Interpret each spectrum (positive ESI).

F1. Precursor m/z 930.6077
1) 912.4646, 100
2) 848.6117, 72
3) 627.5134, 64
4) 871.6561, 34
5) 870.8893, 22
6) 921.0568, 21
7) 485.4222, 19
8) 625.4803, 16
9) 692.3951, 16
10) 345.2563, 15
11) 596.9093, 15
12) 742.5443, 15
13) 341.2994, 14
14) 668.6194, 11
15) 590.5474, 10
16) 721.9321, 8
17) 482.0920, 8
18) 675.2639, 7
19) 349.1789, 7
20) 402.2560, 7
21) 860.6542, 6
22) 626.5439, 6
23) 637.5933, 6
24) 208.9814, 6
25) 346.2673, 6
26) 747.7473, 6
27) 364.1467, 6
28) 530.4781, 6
Tentative composition C49H89NO13P+. Observed at 18.4 min.

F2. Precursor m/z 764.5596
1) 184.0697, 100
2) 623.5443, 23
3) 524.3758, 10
Tentative composition C44H79NO7P+. Observed at 18.9 min.

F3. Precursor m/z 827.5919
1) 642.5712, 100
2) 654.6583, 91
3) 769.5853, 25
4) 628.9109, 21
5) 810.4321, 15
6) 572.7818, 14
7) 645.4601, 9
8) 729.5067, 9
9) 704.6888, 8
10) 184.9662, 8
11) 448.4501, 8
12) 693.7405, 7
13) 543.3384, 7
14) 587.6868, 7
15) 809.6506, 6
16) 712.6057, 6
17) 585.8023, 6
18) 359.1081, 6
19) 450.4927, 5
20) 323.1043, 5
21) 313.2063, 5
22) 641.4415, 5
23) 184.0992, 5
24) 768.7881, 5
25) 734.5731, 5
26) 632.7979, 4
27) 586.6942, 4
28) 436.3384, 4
Tentative composition C45H84N2O9P+. Another ion of the same compound would help confirm this. Some main peaks are unassigned, so the spectrum may be mixed. Observed at 19.0 min.

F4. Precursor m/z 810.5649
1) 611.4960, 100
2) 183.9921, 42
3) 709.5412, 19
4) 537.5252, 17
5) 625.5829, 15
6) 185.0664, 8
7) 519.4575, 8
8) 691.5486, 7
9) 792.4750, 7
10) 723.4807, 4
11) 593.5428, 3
Tentative composition C45H81NO9P+. This scan alone may not settle the call. Observed at 19.0 min.
Peak assignments: 183.9921 C7H5O4P+•; 519.4575 C37H59O+; 537.5252 C35H69O3+

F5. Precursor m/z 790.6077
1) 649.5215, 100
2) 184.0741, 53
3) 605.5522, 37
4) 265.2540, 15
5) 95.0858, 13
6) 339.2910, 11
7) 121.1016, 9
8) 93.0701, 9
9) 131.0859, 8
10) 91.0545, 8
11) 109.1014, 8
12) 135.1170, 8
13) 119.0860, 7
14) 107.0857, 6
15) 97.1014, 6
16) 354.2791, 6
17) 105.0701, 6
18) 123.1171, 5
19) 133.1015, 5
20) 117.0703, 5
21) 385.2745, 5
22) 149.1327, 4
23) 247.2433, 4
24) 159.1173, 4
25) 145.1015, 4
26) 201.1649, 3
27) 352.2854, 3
Low-mass fragments fit 135.1170 C10H15+, 133.1015 C10H13+, 131.0859 C10H11+, 123.1171 C9H15+, 121.1016 C9H13+, 119.0860 C9H11+, 109.1014 C8H13+, 107.0857 C8H11+, 105.0701 C8H9+, 97.1014 C7H13+, 95.0858 C7H11+, 93.0701 C7H9+, 91.0545 C7H7+. Observed at 19.4 min.

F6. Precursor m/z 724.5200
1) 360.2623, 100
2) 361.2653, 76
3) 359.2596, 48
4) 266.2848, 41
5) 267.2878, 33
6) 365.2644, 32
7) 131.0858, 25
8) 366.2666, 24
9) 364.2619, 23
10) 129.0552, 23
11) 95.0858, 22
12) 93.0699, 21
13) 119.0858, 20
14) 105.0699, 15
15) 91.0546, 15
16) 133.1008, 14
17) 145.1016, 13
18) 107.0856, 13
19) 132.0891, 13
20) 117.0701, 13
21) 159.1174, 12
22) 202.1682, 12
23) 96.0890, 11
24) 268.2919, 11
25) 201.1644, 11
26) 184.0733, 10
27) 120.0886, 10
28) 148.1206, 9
Ion formula C41H73NO7P+; adduct and structure open. Likely class: Glycerophospholipids. The selected precursor is its M+2 isotope peak. Observed at 19.4 min.

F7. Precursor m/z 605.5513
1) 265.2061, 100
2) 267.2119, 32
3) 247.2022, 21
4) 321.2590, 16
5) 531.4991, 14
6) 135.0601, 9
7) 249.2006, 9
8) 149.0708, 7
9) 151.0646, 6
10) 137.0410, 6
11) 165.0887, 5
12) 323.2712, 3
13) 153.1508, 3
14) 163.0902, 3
Tentative composition C39H73O4+. This scan alone may not settle the call. Some main peaks are unassigned, so the spectrum may be mixed. Observed at 19.4 min.

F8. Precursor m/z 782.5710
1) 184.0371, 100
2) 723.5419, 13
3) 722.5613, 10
Likely the lipid PC 36:4 (C44H80NO8P, [M+H]+). Observed at 19.5 min.
Peak assignments: 184.0371 C4H11NO5P+; 722.5613 C43H79O6P+•

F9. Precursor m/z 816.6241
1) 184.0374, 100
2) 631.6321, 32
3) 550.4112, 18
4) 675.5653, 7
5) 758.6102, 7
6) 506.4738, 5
Tentative composition C44H87N3O8P+. Another ion of the same compound would help confirm this. Observed at 19.7 min.
Peak assignments: 184.0374 C4H11NO5P+; 758.6102 C43H85NO7P+ (CH2N2O lost)

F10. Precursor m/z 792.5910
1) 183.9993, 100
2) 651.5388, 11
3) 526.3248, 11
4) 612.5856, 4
Tentative composition C46H83NO7P+. This scan alone may not settle the call. Observed at 20.2 min.

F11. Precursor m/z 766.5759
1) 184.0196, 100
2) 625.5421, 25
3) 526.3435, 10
Tentative composition C44H81NO7P+. This scan alone may not settle the call. Some main peaks are unassigned, so the spectrum may be mixed. Observed at 20.2 min.

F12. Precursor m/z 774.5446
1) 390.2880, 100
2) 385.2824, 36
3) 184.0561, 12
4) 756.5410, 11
Ion formula C45H77NO7P+; adduct and structure open. This scan alone may not settle the call. Observed at 20.2 min.

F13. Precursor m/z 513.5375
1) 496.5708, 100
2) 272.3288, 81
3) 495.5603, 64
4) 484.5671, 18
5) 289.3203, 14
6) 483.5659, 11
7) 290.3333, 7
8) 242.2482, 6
Likely inorganic or metal-containing ion. This scan alone may not settle the call. Observed at 20.3 min.

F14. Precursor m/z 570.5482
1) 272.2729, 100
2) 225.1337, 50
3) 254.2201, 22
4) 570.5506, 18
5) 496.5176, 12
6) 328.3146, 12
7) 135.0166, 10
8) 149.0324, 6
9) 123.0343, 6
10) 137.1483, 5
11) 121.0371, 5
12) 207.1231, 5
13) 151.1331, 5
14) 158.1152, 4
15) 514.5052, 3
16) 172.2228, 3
Tentative composition C35H72NO4+. This scan alone may not settle the call. Observed at 20.4 min.

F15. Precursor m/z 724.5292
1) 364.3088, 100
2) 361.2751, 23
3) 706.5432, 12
Tentative composition C41H75NO7P+. This scan alone may not settle the call. Observed at 20.7 min.

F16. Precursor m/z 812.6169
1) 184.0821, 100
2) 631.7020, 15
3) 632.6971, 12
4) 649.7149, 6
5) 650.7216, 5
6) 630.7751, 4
Tentative composition C46H87NO8P+. This scan alone may not settle the call. Observed at 21.4 min.

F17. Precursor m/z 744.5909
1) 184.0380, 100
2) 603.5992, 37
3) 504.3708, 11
Tentative composition C42H83NO7P+. Likely class: Glycerophospholipids. This scan alone may not settle the call. Observed at 21.8 min.
Peak assignments: 184.0380 C4H11NO5P+

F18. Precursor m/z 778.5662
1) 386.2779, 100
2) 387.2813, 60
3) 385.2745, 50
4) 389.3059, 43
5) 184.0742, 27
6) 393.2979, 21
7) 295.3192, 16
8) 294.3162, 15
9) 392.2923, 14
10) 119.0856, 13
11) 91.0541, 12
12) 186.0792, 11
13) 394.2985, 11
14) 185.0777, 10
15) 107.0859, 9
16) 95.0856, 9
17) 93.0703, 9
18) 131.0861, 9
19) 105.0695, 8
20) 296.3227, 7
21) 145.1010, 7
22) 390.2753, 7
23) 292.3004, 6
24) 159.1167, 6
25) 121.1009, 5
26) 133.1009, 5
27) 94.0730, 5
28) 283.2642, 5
Low-mass fragments fit 159.1167 C12H15+, 145.1010 C11H13+, 131.0861 C10H11+, 119.0856 C9H11+, 107.0859 C8H11+, 95.0856 C7H11+, 93.0703 C7H9+, 91.0541 C7H7+. Observed at 21.8 min.

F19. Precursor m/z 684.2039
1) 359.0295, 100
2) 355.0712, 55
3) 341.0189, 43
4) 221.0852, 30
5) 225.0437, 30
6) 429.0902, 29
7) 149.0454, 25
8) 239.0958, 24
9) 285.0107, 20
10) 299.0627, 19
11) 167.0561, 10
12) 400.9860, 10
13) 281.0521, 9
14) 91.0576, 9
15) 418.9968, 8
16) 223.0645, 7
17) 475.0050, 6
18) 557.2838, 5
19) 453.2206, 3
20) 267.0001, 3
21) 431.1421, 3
Likely siloxane background ion. Observed at 21.9 min.

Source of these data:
Organism: Homo sapiens
Acquired on: LTQ Orbitrap Velos
Treatment: SARS-CoV-2 infection (USA-WA1/2020)
Material: cells
Strain: HEK293T-ACE2
Study: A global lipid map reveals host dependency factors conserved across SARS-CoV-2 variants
